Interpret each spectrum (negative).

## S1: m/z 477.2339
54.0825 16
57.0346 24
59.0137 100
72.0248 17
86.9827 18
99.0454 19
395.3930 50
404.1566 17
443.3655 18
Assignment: The ion is C22H37O11-. This scan alone may not settle the call. Confidence 0.94. The spectrum may be mixed. tR 947 s. CE 30.
Peak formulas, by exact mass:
99.0454: C5H7O2-
59.0137: C2H3O2-
57.0346: C3H5O-

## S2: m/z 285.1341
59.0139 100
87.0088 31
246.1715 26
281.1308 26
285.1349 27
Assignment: Ion C14H21O6-, likely [M-H]- of C14H22O6; structure open. Confidence 0.73. The spectrum may be mixed. tR 945 s. CE 30.
Peak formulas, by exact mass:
285.1349: C14H21O6- precursor
87.0088: C3H3O3-
59.0139: C2H3O2-

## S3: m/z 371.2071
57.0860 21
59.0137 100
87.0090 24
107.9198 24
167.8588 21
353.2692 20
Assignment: The ion is C19H31O7-. This scan alone may not settle the call. Confidence 0.92. The spectrum may be mixed. tR 945 s. CE 30.
Peak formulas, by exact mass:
87.0090: C3H3O3-
59.0137: C2H3O2-

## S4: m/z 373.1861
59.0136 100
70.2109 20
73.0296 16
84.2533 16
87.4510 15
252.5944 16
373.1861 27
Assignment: The ion is C18H29O8-. This scan alone may not settle the call. Confidence 0.96. tR 948 s. CE 30.
Peak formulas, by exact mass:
373.1861: C18H29O8- precursor
73.0296: C3H5O2-
59.0136: C2H3O2-

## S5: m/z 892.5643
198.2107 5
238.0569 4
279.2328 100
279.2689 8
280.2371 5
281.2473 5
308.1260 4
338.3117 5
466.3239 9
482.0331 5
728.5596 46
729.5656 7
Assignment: A weak lead: PE O-40:5, C45H82NO7P, [M+CF3COO]-. This ion alone may not settle the call. Confidence 0.59. tR 945 s. CE 30.
Peak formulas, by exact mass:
279.2689: C19H35O-
279.2328: C18H31O2-

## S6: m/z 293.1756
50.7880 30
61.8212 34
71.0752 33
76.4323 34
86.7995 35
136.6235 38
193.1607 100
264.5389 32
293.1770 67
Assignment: The ion is C17H25O4-. This scan alone may not settle the call. Much of the strong signal is not assigned to this ion. tR 945 s. CE 30.

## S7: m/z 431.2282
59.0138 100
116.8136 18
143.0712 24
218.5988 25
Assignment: Tentative composition C21H35O9-. Confidence 0.66. tR 945 s. CE 30.
Peak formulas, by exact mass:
143.0712: C7H11O3-
59.0138: C2H3O2-

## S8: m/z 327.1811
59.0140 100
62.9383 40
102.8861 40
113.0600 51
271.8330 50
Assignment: Tentative composition C17H27O6-. Confidence 0.83. The spectrum may be mixed. tR 947 s. CE 30.
Peak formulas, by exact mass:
113.0600: C6H9O2-
59.0140: C2H3O2-

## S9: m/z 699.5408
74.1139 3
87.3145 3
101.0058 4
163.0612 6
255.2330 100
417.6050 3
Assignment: Tentative composition C40H75O9-. This scan alone may not settle the call. Confidence 0.85. tR 948 s. CE 30.
Peak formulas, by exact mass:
255.2330: C16H31O2-
163.0612: C6H11O5-

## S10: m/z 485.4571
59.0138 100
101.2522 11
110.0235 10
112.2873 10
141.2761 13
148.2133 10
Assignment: Tentative composition C30H61O4-. This scan alone may not settle the call. Confidence 0.83. tR 946 s. CE 30.
Peak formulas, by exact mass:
59.0138: C2H3O2-

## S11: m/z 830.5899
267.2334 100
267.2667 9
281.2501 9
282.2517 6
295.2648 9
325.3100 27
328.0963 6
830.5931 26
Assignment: Tentative composition C45H85NO10P-. Confidence 0.66. tR 947 s. CE 30.
Peak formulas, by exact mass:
830.5931: C45H85NO10P- precursor
328.0963: C14H19NO6P-
295.2648: C19H35O2-
267.2334: C17H31O2-

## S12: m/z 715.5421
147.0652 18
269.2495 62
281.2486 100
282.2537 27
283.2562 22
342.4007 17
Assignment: Tentative composition C44H73O7-. The selected precursor is its M+2 isotope peak. Confidence 0.56. tR 945 s. CE 30.

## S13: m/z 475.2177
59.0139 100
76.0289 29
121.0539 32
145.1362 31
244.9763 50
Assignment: Tentative composition C22H35O11-. Much of the strong signal is not assigned to this ion. The spectrum may be mixed. tR 944 s. CE 30.

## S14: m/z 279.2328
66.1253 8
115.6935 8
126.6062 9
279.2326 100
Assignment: Tentative composition C18H31O2-. This scan alone may not settle the call. tR 945 s. CE 30.

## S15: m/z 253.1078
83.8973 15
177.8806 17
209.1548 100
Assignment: Tentative composition C13H17O5-. This ion alone may not settle the call. The spectrum may be mixed. tR 948 s. CE 30.

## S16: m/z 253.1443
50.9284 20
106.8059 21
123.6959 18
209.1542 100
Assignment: Ion C14H21O4-, likely [M-H]- of C14H22O4; structure open. This scan alone may not settle the call. Confidence 0.77. The spectrum may be mixed. tR 947 s. CE 30.
Candidates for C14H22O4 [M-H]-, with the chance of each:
C=C1C(=O)OC(CCCCCCCC)C1C(=O)O: 0.23
4-methyl-2-octyl-5-oxo-2H-furan-3-carboxylic acid, CCCCCCCCC1OC(=O)C(C)=C1C(=O)O: 0.03
none of these: 0.74
Peak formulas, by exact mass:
209.1542: C13H21O2-

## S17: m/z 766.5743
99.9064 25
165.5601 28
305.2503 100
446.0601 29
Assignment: Tentative composition C44H81NO7P-. tR 945 s. CE 30.

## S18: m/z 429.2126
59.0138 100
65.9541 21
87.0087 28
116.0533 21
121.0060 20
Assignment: Tentative composition C21H33O9-. This scan alone may not settle the call. Confidence 0.72. The spectrum may be mixed. tR 947 s. CE 30.
Peak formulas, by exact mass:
87.0087: C3H3O3-
59.0138: C2H3O2-

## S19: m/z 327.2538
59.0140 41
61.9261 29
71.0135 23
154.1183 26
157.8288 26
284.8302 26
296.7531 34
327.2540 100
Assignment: Tentative composition C19H35O4-. The spectrum may be mixed. tR 946 s. CE 30.

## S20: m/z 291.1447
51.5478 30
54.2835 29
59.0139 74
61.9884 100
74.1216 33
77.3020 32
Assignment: The ion is C13H23O7-. This ion alone may not settle the call. Much of the strong signal is not assigned to this ion. tR 947 s. CE 30.

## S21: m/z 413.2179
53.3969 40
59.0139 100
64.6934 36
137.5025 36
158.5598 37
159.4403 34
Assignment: Tentative composition C21H33O8-. This scan alone may not settle the call. Much of the strong signal is not assigned to this ion. The spectrum may be mixed. tR 944 s. CE 30.

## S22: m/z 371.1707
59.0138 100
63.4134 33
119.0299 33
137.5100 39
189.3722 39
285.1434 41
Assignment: Tentative composition C18H27O8-. Much of the strong signal is not assigned to this ion. The spectrum may be mixed. tR 943 s. CE 30.

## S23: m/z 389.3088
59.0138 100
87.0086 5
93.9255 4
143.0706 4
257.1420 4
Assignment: Candidate ion formulas, none certain: C22H45O3S- (score 0.53, explains 68%). If right, neutral C22H46O3S, [M-H]-. Under C22H45O3S-: assigned ions: 87.0086 C3H3O3-, 59.0138 C2H3O2-. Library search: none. tR 944 s. CE 30.

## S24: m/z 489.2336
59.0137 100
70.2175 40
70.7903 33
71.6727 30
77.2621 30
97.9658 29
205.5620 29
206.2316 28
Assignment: Tentative composition C23H37O11-. This ion alone may not settle the call. Much of the strong signal is not assigned to this ion. The spectrum may be mixed. tR 944 s. CE 30.

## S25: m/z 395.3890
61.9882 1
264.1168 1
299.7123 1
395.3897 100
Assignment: Tentative composition C26H51O2-. tR 945 s. CE 30.

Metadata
Species: Caenorhabditis elegans
Instrument: Thermo Orbitrap ID-X Tribrid
Method: negative mode lipidomics, C18
Genotype: osm-8(dr170) mutant
Medium: NGM plates with OP50, 51 mM NaCl
Time: day 1 adult
Material: whole worms (day 1 adults)
Sample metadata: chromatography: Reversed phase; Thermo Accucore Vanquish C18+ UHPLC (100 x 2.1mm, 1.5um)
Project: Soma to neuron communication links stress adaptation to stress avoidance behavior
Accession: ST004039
